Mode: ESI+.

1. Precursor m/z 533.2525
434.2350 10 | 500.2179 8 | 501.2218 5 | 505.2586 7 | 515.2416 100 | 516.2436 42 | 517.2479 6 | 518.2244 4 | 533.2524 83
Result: Tentative composition C33H33N4O3+. Eluted at 4.8 min.

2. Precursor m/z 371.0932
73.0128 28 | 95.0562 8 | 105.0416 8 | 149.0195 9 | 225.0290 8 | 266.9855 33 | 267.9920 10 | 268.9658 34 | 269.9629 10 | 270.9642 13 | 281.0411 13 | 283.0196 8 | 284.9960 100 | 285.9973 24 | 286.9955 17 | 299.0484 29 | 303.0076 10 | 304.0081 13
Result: No annotation. Eluted at 5.0 min.

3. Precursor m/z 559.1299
223.0461 8 C6H9ClN6Na+ | 224.0471 5 | 225.0413 5 | 226.0359 3 | 227.0232 3 | 284.9970 2 | 286.9956 6 | 299.0497 5 | 300.0540 4 | 301.0481 8 | 355.0577 4 | 356.0613 4 | 357.0597 14 | 358.0595 6 | 374.0851 3 | 436.2326 3 | 557.3973 5 | 559.1296 100 precursor
Result: Tentative composition C26H25ClN6NaO3S+. A better scan would help confirm this. Eluted at 4.9 min.
Candidates for C26H25ClN6O3S [M+Na]+, with the chance of each: N#CCCN(C1CCCC1)S(=O)(=O)c1ccc(Nc2ncc3c(n2)-c2ccc(Cl)cc2NC(=O)C3)cc1, p=0.08; [C-]#[N+]CCN(C1CCCC1)S(=O)(=O)c1ccc(Nc2ncc3c(n2)-c2ccc(Cl)cc2NC(=O)C3)cc1, p=0.03; none of these, p=0.89

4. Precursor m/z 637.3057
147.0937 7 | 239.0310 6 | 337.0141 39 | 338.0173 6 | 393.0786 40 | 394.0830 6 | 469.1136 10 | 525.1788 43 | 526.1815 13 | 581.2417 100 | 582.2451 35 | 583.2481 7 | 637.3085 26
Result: Losses from the precursor: C4H8 to 581.2417. Eluted at 4.8 min.

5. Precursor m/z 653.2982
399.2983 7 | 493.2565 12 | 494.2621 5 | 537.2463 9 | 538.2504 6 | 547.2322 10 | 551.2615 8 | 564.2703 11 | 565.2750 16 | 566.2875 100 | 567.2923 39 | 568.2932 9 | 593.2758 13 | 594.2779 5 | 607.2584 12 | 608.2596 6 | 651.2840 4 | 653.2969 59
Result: Tentative composition C37H41N4O7+. Eluted at 5.0 min.

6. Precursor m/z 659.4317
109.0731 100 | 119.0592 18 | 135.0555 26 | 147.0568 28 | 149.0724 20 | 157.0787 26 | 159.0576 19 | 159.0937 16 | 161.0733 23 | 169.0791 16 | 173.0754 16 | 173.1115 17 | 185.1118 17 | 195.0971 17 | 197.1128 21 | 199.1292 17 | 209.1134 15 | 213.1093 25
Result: No annotation. Eluted at 4.5 min.

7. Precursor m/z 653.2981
399.3028 8 | 503.2399 6 | 564.2684 7 C31H38N3O7+ loss of C6H3N | 565.2436 100 C33H33N4O5+ loss of C4H8O2 | 566.2462 43 | 567.2526 6 | 594.2800 6 | 607.2527 9 C35H35N4O6+ loss of C2H6O | 651.2984 6 | 653.2977 40 precursor
Result: C37H41N4O7+; most likely C37H40N4O7 as [M+H]+. No structure assigned. A better scan would help confirm this. Eluted at 5.1 min.

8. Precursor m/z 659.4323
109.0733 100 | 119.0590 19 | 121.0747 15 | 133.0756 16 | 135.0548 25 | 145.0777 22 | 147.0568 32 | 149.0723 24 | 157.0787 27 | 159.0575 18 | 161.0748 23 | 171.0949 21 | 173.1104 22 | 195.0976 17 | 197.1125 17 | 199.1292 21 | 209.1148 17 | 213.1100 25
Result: Fragments with one fitting formula: 133.0756 C8H9N2+. Eluted at 4.6 min.

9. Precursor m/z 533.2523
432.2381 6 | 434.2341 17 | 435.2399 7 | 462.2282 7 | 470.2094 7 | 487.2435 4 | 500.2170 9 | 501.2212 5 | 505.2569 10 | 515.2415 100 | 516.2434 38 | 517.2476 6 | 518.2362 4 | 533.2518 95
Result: Losses from the precursor: H2O to 515.2415, CO to 505.2569. Eluted at 4.8 min.

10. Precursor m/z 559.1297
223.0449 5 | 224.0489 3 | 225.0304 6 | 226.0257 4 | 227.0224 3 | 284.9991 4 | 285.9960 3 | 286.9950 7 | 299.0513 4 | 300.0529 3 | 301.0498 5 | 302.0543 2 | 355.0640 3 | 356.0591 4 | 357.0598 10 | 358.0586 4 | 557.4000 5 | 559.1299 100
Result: Tentative composition C26H25ClN6NaO3S+. A better scan would help confirm this. Eluted at 5.0 min.
Candidates for C26H25ClN6O3S [M+Na]+, with the chance of each: N#CCCN(C1CCCC1)S(=O)(=O)c1ccc(Nc2ncc3c(n2)-c2ccc(Cl)cc2NC(=O)C3)cc1, p=0.08; [C-]#[N+]CCN(C1CCCC1)S(=O)(=O)c1ccc(Nc2ncc3c(n2)-c2ccc(Cl)cc2NC(=O)C3)cc1, p=0.03; none of these, p=0.89

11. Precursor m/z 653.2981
399.3015 6 | 503.2408 4 | 521.2525 4 C31H37O7+ loss of C6H4N4 | 547.2311 4 | 565.2431 100 C33H33N4O5+ loss of C4H8O2 | 566.2474 38 | 567.2504 9 | 567.2869 9 C35H39N2O5+ loss of C2H2N2O2 | 594.2865 6 | 607.2518 12 | 608.2575 6 | 653.2963 60 precursor
Result: C37H41N4O7+; most likely C37H40N4O7 as [M+H]+. No structure assigned. Likely class: Tetrapyrroles and derivatives. A better scan would help confirm this. Eluted at 5.0 min.

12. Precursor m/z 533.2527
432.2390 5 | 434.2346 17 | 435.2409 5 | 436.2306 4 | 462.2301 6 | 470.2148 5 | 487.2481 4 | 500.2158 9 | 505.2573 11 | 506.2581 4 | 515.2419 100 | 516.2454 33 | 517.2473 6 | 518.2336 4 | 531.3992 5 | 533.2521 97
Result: Tentative composition C33H33N4O3+. Eluted at 4.8 min.

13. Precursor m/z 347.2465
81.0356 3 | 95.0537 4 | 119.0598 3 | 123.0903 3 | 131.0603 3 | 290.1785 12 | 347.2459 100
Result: Fragments with one fitting formula: 131.0603 C8H7N2+, 119.0598 C7H7N2+. Eluted at 4.7 min.

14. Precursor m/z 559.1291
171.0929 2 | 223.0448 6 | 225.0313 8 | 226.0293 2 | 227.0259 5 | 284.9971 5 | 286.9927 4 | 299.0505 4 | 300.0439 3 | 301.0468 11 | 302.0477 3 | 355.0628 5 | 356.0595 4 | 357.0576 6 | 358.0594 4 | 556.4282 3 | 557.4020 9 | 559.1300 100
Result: Tentative composition C26H25ClN6NaO3S+. A better scan would help confirm this. Eluted at 5.0 min.
Candidates for C26H25ClN6O3S [M+Na]+, with the chance of each: N#CCCN(C1CCCC1)S(=O)(=O)c1ccc(Nc2ncc3c(n2)-c2ccc(Cl)cc2NC(=O)C3)cc1, p=0.08; [C-]#[N+]CCN(C1CCCC1)S(=O)(=O)c1ccc(Nc2ncc3c(n2)-c2ccc(Cl)cc2NC(=O)C3)cc1, p=0.03; none of these, p=0.89

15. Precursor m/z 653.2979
399.3000 10 | 493.2563 10 | 503.2442 7 | 521.2581 7 | 537.2482 8 C32H33N4O4+ loss of C5H8O3 | 547.2327 6 C33H31N4O4+ loss of C4H10O3 | 564.2726 19 | 565.2446 100 C33H33N4O5+ loss of C4H8O2 | 566.2471 43 | 566.2864 59 | 567.2848 19 C35H39N2O5+ loss of C2H2N2O2 | 568.2930 4 | 593.2783 7 | 594.2820 10 C35H38N4O5+• | 607.2545 13 C35H35N4O6+ loss of C2H6O | 608.2617 6 | 651.2846 14 | 653.2983 92 precursor
Result: C37H41N4O7+; most likely C37H40N4O7 as [M+H]+. No structure assigned. A better scan would help confirm this. Eluted at 5.0 min.

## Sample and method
Organism or sample type: Moorena bouillonii
Mass spectrometer: impact HD
Sample: shrimp association: shrimp; setting: Papua New Guinea; extract: dichloromethane-methanol (2:1); material: cyanobacterial biomass; latitude and longitude as deposited: 10.55 S, 151.04 E
Data set: Moorena bouillonii extracts
